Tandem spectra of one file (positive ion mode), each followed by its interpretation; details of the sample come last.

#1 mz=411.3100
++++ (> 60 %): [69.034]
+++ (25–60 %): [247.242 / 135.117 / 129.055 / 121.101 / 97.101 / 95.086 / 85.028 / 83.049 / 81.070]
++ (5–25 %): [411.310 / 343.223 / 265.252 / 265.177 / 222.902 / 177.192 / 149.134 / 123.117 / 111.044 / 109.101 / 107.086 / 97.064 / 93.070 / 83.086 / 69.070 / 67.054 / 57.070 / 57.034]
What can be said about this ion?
Tentatively Sorbitan monooleate, CCCCCCCCC=CCCCCCCCC(=O)OCC(O)C1OCC(O)C1O or a related isomer (C24H44O6, [M+H-H2O]+). (p = 0.51). Observed at 7.0 min.
Annotated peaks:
411.310 = C24H43O5+ (precursor)
265.252 = C18H33O+
247.242 = C18H31+
135.117 = C10H15+
129.055 = C6H9O3+
123.117 = C9H15+
121.101 = C9H13+
111.044 = C6H7O2+
109.101 = C8H13+
107.086 = C8H11+
97.101 = C7H13+
97.064 = C6H9O+
95.086 = C7H11+
93.070 = C7H9+
85.028 = C4H5O2+
83.086 = C6H11+
83.049 = C5H7O+
81.070 = C6H9+
69.070 = C5H9+
69.034 = C4H5O+
67.054 = C5H7+
57.070 = C4H9+
57.034 = C3H5O+
Ranked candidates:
Sorbitan monooleate, CCCCCCCCC=CCCCCCCCC(=O)OCC(O)C1OCC(O)C1O as [M+H-H2O]+: 0.42
CCCCCCCCC=CCCCCCCCC(=O)OC1COC2C(O)COC12 as [M+H]+: 0.22
CCCCCCCCC=CCCCCCCCC(=O)OC(CO)C1OCC(O)C1O as [M+H-H2O]+: 0.05
something else: 0.31

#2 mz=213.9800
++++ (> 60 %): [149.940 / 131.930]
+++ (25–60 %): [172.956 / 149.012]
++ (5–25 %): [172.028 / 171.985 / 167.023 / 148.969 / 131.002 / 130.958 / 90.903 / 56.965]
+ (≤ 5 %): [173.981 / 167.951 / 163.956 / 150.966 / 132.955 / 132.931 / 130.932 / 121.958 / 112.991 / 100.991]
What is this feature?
Likely inorganic or metal-containing ion. (p = 0.80). Observed at 7.0 min.

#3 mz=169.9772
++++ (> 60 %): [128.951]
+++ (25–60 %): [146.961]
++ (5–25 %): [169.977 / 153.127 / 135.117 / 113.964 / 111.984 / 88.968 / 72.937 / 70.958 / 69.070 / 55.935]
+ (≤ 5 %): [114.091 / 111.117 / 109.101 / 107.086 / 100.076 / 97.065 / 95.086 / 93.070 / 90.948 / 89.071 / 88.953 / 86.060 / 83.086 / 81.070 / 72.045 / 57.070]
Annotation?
Likely inorganic or metal-containing ion. (p = 0.80). Observed at 7.0 min.

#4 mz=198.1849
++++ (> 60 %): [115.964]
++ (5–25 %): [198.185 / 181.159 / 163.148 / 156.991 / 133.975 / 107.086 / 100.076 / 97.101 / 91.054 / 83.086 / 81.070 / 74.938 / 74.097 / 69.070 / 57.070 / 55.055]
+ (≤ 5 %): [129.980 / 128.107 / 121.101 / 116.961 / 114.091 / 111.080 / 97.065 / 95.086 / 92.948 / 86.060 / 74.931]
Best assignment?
Ion formula C12H24NO+; adduct and structure open. Much of the strong signal is not assigned to this ion. Observed at 7.0 min.

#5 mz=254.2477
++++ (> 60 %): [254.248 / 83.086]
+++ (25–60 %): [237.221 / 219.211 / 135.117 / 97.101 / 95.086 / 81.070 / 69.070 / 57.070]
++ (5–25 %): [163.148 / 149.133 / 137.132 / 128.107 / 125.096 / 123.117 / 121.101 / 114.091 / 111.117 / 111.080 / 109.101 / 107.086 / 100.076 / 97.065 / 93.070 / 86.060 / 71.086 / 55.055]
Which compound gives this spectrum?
Ion C16H32NO+, likely [M+H]+ of C16H31NO; structure open. (p = 0.75). Observed at 7.1 min.
Annotated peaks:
254.248 = C16H32NO+ (precursor)
237.221 = C16H29O+ (loss of NH3)
219.211 = C16H27+ (loss of H2O + NH3)
137.132 = C10H17+
135.117 = C10H15+
128.107 = C7H14NO+
125.096 = C8H13O+
123.117 = C9H15+
121.101 = C9H13+
114.091 = C6H12NO+
111.117 = C8H15+
111.080 = C7H11O+
109.101 = C8H13+
107.086 = C8H11+
100.076 = C5H10NO+
97.101 = C7H13+
97.065 = C6H9O+
95.086 = C7H11+
93.070 = C7H9+
86.060 = C4H8NO+
83.086 = C6H11+
81.070 = C6H9+
71.086 = C5H11+
69.070 = C5H9+
57.070 = C4H9+
55.055 = C4H7+

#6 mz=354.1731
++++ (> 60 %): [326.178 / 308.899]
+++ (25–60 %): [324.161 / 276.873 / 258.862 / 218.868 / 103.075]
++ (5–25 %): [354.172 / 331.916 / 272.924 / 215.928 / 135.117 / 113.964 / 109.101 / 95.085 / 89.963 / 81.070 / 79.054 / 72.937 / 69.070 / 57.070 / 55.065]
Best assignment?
Mass differences fit CO to 326.178. Fragments with one fitting formula: 135.117 C10H15+, 109.101 C8H13+, 103.075 C5H11O2+, 95.085 C7H11+, 81.070 C6H9+, 79.054 C6H7+, 69.070 C5H9+, 57.070 C4H9+. No confident formula. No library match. Observed at 7.1 min.

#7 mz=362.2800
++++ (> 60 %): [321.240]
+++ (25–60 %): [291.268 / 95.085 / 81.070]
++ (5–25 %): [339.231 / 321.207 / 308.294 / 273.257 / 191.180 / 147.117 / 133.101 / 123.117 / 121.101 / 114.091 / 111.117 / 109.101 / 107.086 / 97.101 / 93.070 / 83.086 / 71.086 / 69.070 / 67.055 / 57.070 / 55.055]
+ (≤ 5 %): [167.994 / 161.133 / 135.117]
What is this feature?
Fragments with one fitting formula: 147.117 C11H15+, 133.101 C10H13+, 123.117 C9H15+, 121.101 C9H13+, 111.117 C8H15+, 109.101 C8H13+, 107.086 C8H11+, 97.101 C7H13+, 95.085 C7H11+, 93.070 C7H9+, 83.086 C6H11+, 81.070 C6H9+, 71.086 C5H11+, 69.070 C5H9+, 67.055 C5H7+, 57.070 C4H9+, 55.055 C4H7+. No confident formula. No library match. Observed at 7.1 min.

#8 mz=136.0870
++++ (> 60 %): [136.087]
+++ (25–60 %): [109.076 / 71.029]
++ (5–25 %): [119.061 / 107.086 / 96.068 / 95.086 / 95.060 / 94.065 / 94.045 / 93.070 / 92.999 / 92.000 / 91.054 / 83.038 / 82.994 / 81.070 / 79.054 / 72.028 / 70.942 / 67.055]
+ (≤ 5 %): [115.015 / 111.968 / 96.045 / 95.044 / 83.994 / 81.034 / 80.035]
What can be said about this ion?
Ion formula C7H10N3+; adduct and structure open. Observed at 7.1 min.

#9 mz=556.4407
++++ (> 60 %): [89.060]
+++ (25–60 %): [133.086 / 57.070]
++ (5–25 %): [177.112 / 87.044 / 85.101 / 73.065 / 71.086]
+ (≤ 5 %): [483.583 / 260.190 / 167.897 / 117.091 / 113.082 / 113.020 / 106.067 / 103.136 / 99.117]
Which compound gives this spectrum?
[M+NH4]+ of C28H58O9; probably Octaethylene glycol monododecyl ether, CCCCCCCCCCCCOCCOCCOCCOCCOCCOCCOCCOCCO or a near isomer. Class: Organooxygen compounds. (p = 0.74). Observed at 7.1 min.
Annotated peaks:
177.112 = C8H17O4+
133.086 = C6H13O3+
89.060 = C4H9O2+
87.044 = C4H7O2+
85.101 = C6H13+
73.065 = C4H9O+
71.086 = C5H11+
57.070 = C4H9+
Ranked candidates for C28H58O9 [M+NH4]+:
Octaethylene glycol monododecyl ether, CCCCCCCCCCCCOCCOCCOCCOCCOCCOCCOCCOCCO: 0.74
something else: 0.26

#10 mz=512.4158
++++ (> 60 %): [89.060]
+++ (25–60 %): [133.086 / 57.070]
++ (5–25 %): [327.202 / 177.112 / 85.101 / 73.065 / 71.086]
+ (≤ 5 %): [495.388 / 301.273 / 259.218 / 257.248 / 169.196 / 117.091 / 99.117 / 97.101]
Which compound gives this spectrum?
Tentatively Dodecylheptaglycol, CCCCCCCCCCCCOCCOCCOCCOCCOCCOCCOCCO or a related isomer (C26H54O8, [M+NH4]+). (p = 0.53). Observed at 7.1 min.
Annotated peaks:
327.202 = C14H31O8+
177.112 = C8H17O4+
133.086 = C6H13O3+
89.060 = C4H9O2+
85.101 = C6H13+
73.065 = C4H9O+
71.086 = C5H11+
57.070 = C4H9+
Ranked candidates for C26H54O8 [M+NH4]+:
Dodecylheptaglycol, CCCCCCCCCCCCOCCOCCOCCOCCOCCOCCOCCO: 0.53
something else: 0.47

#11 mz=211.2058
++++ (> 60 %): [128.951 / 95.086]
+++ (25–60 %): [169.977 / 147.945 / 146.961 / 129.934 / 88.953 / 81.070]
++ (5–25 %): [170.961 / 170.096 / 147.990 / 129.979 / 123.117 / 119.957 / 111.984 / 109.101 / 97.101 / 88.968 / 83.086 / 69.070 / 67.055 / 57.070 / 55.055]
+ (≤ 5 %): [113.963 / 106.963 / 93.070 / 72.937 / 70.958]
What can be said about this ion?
Ion formula C14H27O+; adduct and structure open. A better scan would help confirm this. Much of the strong signal is not assigned to this ion. Observed at 7.1 min.

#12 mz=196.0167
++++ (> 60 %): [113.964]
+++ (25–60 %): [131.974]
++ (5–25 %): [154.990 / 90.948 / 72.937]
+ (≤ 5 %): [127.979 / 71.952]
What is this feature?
Likely inorganic or metal-containing ion. (p = 0.80). Observed at 7.1 min.

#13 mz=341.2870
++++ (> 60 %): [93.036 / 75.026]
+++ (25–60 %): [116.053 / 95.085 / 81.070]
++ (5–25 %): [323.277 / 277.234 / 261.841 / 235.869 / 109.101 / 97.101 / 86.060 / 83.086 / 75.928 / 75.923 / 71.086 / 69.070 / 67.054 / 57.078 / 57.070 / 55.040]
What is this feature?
Mass differences fit H2O to 323.277. Fragments with one fitting formula: 109.101 C8H13+, 97.101 C7H13+, 95.085 C7H11+, 86.060 C4H8NO+, 83.086 C6H11+, 81.070 C6H9+, 71.086 C5H11+, 69.070 C5H9+, 67.054 C5H7+, 57.070 C4H9+. No confident formula. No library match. Observed at 7.2 min.

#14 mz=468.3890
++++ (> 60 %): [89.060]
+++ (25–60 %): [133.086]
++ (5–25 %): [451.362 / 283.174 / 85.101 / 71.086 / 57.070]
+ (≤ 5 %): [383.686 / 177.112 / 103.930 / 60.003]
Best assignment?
Tentatively Hexaethylene glycol monododecyl ether, CCCCCCCCCCCCOCCOCCOCCOCCOCCOCCO or a related isomer (C24H50O7, [M+NH4]+). Class: Organooxygen compounds. (p = 0.56). Observed at 7.2 min.
Annotated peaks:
451.362 = C24H51O7+ (loss of NH3)
283.174 = C12H27O7+
85.101 = C6H13+
71.086 = C5H11+
57.070 = C4H9+
Ranked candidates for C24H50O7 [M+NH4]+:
Hexaethylene glycol monododecyl ether, CCCCCCCCCCCCOCCOCCOCCOCCOCCOCCO: 0.56
something else: 0.44

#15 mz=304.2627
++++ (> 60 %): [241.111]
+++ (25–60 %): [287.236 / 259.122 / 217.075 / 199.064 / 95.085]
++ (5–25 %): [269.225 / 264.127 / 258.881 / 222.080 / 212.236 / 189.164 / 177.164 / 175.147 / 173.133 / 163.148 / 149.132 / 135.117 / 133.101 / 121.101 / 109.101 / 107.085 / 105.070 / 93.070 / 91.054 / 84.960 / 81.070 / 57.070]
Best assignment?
Ion formula probably C20H34NO+. A better scan would help confirm this. Much of the strong signal is not assigned to this ion. Observed at 7.2 min.

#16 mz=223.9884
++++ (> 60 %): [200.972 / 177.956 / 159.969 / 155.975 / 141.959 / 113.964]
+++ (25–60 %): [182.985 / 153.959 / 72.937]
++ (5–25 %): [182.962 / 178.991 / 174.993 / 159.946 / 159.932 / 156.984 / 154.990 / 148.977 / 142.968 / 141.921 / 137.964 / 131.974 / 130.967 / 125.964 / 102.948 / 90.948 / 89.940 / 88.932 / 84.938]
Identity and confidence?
Likely inorganic or metal-containing ion. (p = 0.80). Observed at 7.2 min.

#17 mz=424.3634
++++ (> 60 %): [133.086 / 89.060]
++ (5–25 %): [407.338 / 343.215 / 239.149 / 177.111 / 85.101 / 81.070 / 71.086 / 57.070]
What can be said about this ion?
Tentatively Laureth-5, CCCCCCCCCCCCOCCOCCOCCOCCOCCO or a related isomer (C22H46O6, [M+NH4]+). Class: Organooxygen compounds. (p = 0.68). Observed at 7.2 min.
Annotated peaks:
407.338 = C22H47O6+ (loss of NH3)
239.149 = C10H23O6+
85.101 = C6H13+
81.070 = C6H9+
71.086 = C5H11+
57.070 = C4H9+
Ranked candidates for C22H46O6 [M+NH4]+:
Laureth-5, CCCCCCCCCCCCOCCOCCOCCOCCOCCO: 0.68
CCCCCC(C)CCCCCOCCOCCOCCOCCOCCO: 0.07
CCCCCCCCC(C)CCOCCOCCOCCOCCOCCO: 0.06
CCCCCCC(C)CCCCOCCOCCOCCOCCOCCO: 0.03
something else: 0.16

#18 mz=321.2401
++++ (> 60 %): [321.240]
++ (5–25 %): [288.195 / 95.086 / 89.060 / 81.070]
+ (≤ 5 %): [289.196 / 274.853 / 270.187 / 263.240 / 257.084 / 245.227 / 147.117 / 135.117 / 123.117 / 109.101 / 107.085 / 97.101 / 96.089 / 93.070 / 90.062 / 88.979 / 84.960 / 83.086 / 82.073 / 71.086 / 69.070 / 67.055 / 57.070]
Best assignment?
Ion C18H34NaO3+, likely [M+Na]+ of C18H34O3; structure open. Class: Fatty Acyls. Another ion of the same compound would help confirm this. (p = 0.76). Observed at 7.2 min.
Annotated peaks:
321.240 = C18H34NaO3+ (precursor)
245.227 = C18H29+ (loss of H5NaO3)
147.117 = C11H15+
135.117 = C10H15+
123.117 = C9H15+
109.101 = C8H13+
107.085 = C8H11+
97.101 = C7H13+
95.086 = C7H11+
93.070 = C7H9+
83.086 = C6H11+
81.070 = C6H9+
71.086 = C5H11+
69.070 = C5H9+
67.055 = C5H7+
57.070 = C4H9+

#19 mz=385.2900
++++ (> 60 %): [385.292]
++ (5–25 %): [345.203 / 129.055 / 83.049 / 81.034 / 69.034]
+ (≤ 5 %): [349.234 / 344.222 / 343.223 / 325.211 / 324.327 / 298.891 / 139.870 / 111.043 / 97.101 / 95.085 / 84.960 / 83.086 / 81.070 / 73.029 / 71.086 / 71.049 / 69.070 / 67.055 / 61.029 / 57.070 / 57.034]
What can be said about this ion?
Fragments with one fitting formula: 129.055 C6H9O3+, 97.101 C7H13+, 95.085 C7H11+, 83.086 C6H11+, 83.049 C5H7O+, 81.070 C6H9+, 81.034 C5H5O+, 73.029 C3H5O2+, 71.086 C5H11+, 71.049 C4H7O+, 69.070 C5H9+, 69.034 C4H5O+, 67.055 C5H7+, 61.029 C2H5O2+, 57.070 C4H9+, 57.034 C3H5O+. No confident formula. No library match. Observed at 7.2 min.

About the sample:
Species: Mus musculus
Mass spectrometer: Q Exactive
Method: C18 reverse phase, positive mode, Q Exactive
Health: healthy
Extract: methanol-water (4:1)
Material: serum
Treatment: control (no sleep deprivation)
Strain: C57BL/6N
Dataset: ONR Primary - plasma
MassIVE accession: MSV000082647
